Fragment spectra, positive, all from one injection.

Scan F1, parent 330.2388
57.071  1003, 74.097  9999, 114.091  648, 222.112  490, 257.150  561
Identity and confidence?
The ion is C16H32N3O4+. A better scan would help confirm this. Elutes at 128 s.
Peak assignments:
- 57.071 C4H9+
- 74.097 C4H12N+
- 114.091 C6H12NO+
- 257.150 C12H21N2O4+ loss of C4H11N

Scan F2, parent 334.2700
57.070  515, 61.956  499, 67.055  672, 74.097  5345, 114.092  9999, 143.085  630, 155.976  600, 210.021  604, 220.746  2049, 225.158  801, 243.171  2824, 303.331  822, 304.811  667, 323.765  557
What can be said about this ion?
Low-mass fragments fit 114.092 C6H12NO+, 74.097 C4H12N+, 67.055 C5H7+, 57.070 C4H9+. Formula candidates: C16H36N3O4+ (score 0.24, explains 42%). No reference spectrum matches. Elutes at 130 s.

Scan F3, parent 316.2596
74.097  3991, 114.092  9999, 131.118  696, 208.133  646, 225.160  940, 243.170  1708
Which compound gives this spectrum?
Best ion formula, uncertain: C16H34N3O3+. This ion alone may not settle the call. Elutes at 130 s.
Peak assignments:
- 74.097 C4H12N+
- 114.092 C6H12NO+
- 131.118 C6H15N2O+ loss of C10H19NO2
- 243.170 C12H23N2O3+ loss of C4H11N

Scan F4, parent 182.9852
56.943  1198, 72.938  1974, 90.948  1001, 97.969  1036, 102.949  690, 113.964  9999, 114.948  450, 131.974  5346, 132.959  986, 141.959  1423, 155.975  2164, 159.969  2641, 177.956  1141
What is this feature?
Likely inorganic or metal-containing ion. Elutes at 130 s.

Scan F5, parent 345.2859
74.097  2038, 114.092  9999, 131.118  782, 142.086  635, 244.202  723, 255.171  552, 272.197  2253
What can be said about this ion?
Formula candidates: C17H37N4O3+ (score 0.73, explains 83%). The first would be C17H36N4O3 as [M+H]+. Assuming C17H37N4O3+: peaks explained: 272.197 C13H26N3O3+, 244.202 C12H26N3O2+, 142.086 C7H12NO2+, 131.118 C6H15N2O+, 114.092 C6H12NO+, 74.097 C4H12N+. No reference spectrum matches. Elutes at 134 s.

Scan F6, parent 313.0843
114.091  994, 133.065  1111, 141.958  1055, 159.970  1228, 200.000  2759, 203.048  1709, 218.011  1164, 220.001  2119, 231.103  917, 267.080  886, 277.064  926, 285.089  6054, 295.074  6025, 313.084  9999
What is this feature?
Losses from the precursor: H2O to 295.074, CO to 285.089, 2 H2O to 277.064, CH2O2 to 267.080. Low-mass fragments fit 133.065 C9H9O+, 114.091 C6H12NO+. No formula scored well. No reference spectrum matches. Elutes at 135 s.

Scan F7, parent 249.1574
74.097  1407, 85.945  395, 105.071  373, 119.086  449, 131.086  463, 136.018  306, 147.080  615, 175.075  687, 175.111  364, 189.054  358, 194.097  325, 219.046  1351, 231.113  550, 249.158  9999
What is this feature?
Low-mass fragments fit 74.097 C4H12N+. No formula scored well. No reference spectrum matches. Elutes at 135 s.

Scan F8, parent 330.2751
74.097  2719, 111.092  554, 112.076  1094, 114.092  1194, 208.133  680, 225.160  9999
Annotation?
Best ion formula, uncertain: C17H36N3O3+. This ion alone may not settle the call. Much of the strong signal is not assigned to this ion. Elutes at 136 s.

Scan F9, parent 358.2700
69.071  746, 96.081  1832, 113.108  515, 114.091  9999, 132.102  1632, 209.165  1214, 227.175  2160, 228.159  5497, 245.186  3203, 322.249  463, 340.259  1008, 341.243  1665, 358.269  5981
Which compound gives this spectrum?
Likely 6-[6-(6-aminohexanoylamino)hexanoylamino]hexanoic acid, NCCCCCC(=O)NCCCCCC(=O)NCCCCCC(=O)O (C18H35N3O4, [M+H]+). Elutes at 136 s.
Possible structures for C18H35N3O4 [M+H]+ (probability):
- 6-[6-(6-aminohexanoylamino)hexanoylamino]hexanoic acid, NCCCCCC(=O)NCCCCCC(=O)NCCCCCC(=O)O: 0.71
- not listed: 0.29
Peak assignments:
- 69.071 C5H9+
- 96.081 C6H10N+
- 113.108 C6H13N2+
- 114.091 C6H12NO+ (piece *C(=O)CCCCCN)
- 132.102 C6H14NO2+ (piece *NCCCCCC(=O)O)
- 209.165 C12H21N2O+ loss of C6H15NO3
- 227.175 C12H23N2O2+ (piece *C(=O)CCCCCNC(=O)CCCCCN)
- 228.159 C12H22NO3+ (piece *CCCCCC(=O)NCCCCCC(=O)O)
- 245.186 C12H25N2O3+ (piece *NCCCCCC(=O)NCCCCCC(=O)O)
- 358.269 precursor

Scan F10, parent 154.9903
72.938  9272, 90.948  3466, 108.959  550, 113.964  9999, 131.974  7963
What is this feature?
Likely inorganic or metal-containing ion. Elutes at 136 s.

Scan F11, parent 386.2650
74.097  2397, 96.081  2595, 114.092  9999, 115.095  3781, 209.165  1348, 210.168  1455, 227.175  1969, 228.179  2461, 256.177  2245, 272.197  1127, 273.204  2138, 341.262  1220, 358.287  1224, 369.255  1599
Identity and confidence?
C19H36N3O5+; most likely C19H35N3O5 as [M+H]+. No structure assigned. Elutes at 136 s.
Peak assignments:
- 74.097 C4H12N+
- 96.081 C6H10N+
- 114.092 C6H12NO+
- 209.165 C12H21N2O+ loss of C7H15NO4
- 227.175 C12H23N2O2+ loss of C7H13NO3
- 272.197 C13H26N3O3+ loss of C6H10O2

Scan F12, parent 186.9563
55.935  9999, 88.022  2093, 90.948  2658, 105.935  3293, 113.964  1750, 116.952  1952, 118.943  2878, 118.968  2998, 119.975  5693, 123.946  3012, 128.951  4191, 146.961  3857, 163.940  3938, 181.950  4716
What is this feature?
Likely inorganic or metal-containing ion. Elutes at 137 s.

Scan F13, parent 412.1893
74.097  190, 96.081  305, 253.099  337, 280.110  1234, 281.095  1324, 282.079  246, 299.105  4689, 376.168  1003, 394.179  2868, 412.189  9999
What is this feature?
Reads as iron adduct ion (FeC18H34N3O4+). Elutes at 138 s.

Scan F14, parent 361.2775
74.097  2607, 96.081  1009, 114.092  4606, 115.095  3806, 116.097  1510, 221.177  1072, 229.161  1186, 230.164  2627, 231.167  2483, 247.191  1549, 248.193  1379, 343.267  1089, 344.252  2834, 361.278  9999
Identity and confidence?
Losses from the precursor: NH3 to 344.252, H2O to 343.267. Low-mass fragments fit 114.092 C6H12NO+, 96.081 C6H10N+, 74.097 C4H12N+. No formula scored well. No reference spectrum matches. Elutes at 139 s.

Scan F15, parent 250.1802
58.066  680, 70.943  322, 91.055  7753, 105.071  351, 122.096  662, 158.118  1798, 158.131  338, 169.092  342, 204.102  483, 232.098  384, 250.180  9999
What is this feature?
C15H24NO2+; most likely C15H24NO2 as [M]+. No structure assigned. Elutes at 141 s.
Possible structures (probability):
- C[N+](C)(CCCCCC(=O)O)Cc1ccccc1 as [M]+ (in silico): 0.21
- 8-(benzylamino)octanoic acid, O=C(O)CCCCCCCNCc1ccccc1 as [M+H]+: 0.03
- not listed: 0.76
Peak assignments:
- 58.066 C3H8N+ loss of C12H16O2
- 91.055 C7H7+ loss of C8H17NO2
- 105.071 C8H9+ loss of C7H15NO2
- 122.096 C8H12N+ loss of C7H12O2
- 158.118 C8H16NO2+ loss of C7H8
- 250.180 precursor

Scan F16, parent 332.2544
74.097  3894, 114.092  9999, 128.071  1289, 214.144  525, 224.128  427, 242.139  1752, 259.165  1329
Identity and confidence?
Best ion formula, uncertain: C16H34N3O4+. Elutes at 142 s.
Peak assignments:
- 74.097 C4H12N+
- 114.092 C6H12NO+
- 128.071 C6H10NO2+
- 214.144 C11H20NO3+ loss of C5H14N2O
- 259.165 C12H23N2O4+ loss of C4H11N

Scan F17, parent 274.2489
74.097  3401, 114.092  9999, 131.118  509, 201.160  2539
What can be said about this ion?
Formula candidates: C14H32N3O2+ (score 0.79, explains 88%). The first would be C14H31N3O2 as [M+H]+. Assuming C14H32N3O2+: fragments: 201.160 C10H21N2O2+, 131.118 C6H15N2O+, 114.092 C6H12NO+, 74.097 C4H12N+. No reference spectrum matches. Elutes at 143 s.

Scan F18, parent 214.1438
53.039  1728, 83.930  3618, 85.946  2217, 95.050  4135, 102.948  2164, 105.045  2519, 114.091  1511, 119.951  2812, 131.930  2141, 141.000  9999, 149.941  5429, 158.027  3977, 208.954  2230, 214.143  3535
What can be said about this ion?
Best ion formula, uncertain: C11H20NO3+. Much of the strong signal is not assigned to this ion. Elutes at 144 s.

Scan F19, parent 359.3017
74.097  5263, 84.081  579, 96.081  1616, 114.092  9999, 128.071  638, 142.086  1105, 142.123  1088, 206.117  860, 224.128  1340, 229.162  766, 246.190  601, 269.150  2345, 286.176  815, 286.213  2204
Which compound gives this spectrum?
Low-mass fragments fit 142.123 C8H16NO+, 142.086 C7H12NO2+, 128.071 C6H10NO2+, 114.092 C6H12NO+, 96.081 C6H10N+, 84.081 C5H10N+, 74.097 C4H12N+. Formula candidates: C18H39N4O3+ (score 0.27, explains 66%). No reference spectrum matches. Elutes at 145 s.

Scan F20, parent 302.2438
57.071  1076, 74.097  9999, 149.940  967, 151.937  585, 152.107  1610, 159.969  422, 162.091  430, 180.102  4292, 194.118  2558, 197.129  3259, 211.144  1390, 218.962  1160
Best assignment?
Low-mass fragments fit 152.107 C9H14NO+, 74.097 C4H12N+. No formula scored well. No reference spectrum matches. Elutes at 147 s.

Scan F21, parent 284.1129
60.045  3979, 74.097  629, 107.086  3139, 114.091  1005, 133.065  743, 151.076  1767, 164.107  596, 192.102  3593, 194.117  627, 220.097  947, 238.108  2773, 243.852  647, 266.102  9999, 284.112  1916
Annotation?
C13H18NO6+; most likely C13H17NO6 as [M+H]+. No structure assigned. Elutes at 149 s.
Peak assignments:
- 60.045 C2H6NO+
- 74.097 C4H12N+
- 107.086 C8H11+ loss of C5H7NO6
- 114.091 C6H12NO+ loss of C7H6O5
- 133.065 C9H9O+ loss of C4H9NO5
- 151.076 C9H11O2+ loss of C4H7NO4
- 164.107 C10H14NO+ loss of C3H4O5
- 192.102 C11H14NO2+ loss of C2H4O4
- 194.117 C11H16NO2+ loss of C2H2O4
- 220.097 C12H14NO3+ loss of CH2O2 + H2O
- 238.108 C12H16NO4+ loss of CH2O2
- 266.102 C13H16NO5+ loss of H2O
- 284.112 precursor

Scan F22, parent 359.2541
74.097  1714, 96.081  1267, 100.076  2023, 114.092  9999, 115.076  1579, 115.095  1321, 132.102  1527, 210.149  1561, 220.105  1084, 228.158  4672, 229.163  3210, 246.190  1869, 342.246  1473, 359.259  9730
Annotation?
Low-mass fragments fit 132.102 C6H14NO2+, 115.076 C6H11O2+, 114.092 C6H12NO+, 100.076 C5H10NO+, 96.081 C6H10N+. No formula scored well. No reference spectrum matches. Elutes at 151 s.

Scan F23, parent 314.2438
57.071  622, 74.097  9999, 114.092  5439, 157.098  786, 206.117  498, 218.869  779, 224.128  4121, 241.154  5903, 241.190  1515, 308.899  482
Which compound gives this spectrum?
Best ion formula, uncertain: C16H32N3O3+. Elutes at 151 s.
Peak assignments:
- 57.071 C4H9+
- 74.097 C4H12N+
- 114.092 C6H12NO+
- 157.098 C7H13N2O2+ loss of C9H19NO

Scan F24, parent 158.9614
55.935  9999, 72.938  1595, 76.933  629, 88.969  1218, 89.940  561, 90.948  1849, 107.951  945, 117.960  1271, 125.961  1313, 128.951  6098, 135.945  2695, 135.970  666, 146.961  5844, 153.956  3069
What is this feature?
Likely inorganic or metal-containing ion. Elutes at 152 s.

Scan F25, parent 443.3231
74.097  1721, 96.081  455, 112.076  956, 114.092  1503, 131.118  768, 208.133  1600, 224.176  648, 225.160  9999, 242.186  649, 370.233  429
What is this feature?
C22H43N4O5+; most likely C22H42N4O5 as [M+H]+. No structure assigned. A better scan would help confirm this. Elutes at 153 s.
Possible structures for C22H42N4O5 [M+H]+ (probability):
- NCCCCCCNC(=O)CCCCC(=O)NCCCCCCNC(=O)CCC(=O)O (in silico): 0.13
- not listed: 0.87
Peak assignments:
- 74.097 C4H12N+
- 96.081 C6H10N+
- 112.076 C6H10NO+
- 114.092 C6H12NO+
- 131.118 C6H15N2O+
- 208.133 C12H18NO2+
- 224.176 C12H22N3O+
- 225.160 C12H21N2O2+

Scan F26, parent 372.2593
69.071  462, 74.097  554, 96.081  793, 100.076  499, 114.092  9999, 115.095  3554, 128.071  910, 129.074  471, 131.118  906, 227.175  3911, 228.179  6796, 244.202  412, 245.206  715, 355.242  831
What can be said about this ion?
The ion is C16H38NO8+. A better scan would help confirm this. Elutes at 154 s.

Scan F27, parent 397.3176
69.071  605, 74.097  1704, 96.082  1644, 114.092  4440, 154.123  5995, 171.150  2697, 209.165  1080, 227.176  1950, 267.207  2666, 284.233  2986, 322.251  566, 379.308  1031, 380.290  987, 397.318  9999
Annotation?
C21H41N4O3+; most likely C21H40N4O3 as [M+H]+. No structure assigned. Elutes at 154 s.
Peak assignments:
- 69.071 C5H9+
- 74.097 C4H12N+
- 96.082 C6H10N+
- 114.092 C6H12NO+
- 154.123 C9H16NO+
- 171.150 C9H19N2O+
- 209.165 C12H21N2O+ loss of C9H20N2O2
- 227.176 C12H23N2O2+ loss of C9H18N2O
- 267.207 C15H27N2O2+ loss of C6H14N2O
- 379.308 C21H39N4O2+ loss of H2O
- 397.318 precursor

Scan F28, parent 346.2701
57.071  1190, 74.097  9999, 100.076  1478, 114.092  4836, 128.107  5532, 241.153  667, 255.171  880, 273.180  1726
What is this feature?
Best ion formula, uncertain: C17H36N3O4+. This ion alone may not settle the call. Elutes at 155 s.
Peak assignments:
- 57.071 C4H9+
- 74.097 C4H12N+
- 100.076 C5H10NO+
- 114.092 C6H12NO+
- 128.107 C7H14NO+

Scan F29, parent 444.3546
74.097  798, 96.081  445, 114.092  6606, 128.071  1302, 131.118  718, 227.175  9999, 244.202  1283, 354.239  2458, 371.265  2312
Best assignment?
Low-mass fragments fit 131.118 C6H15N2O+, 128.071 C6H10NO2+, 114.092 C6H12NO+, 74.097 C4H12N+. No formula scored well. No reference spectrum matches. Elutes at 155 s.

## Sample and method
Source given for the study: environmental samples
Instrument: Q Exactive
Method: LC-MS/MS positive mode, Q Exactive
Material: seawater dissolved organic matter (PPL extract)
Setting: shipboard incubation experiment
Title: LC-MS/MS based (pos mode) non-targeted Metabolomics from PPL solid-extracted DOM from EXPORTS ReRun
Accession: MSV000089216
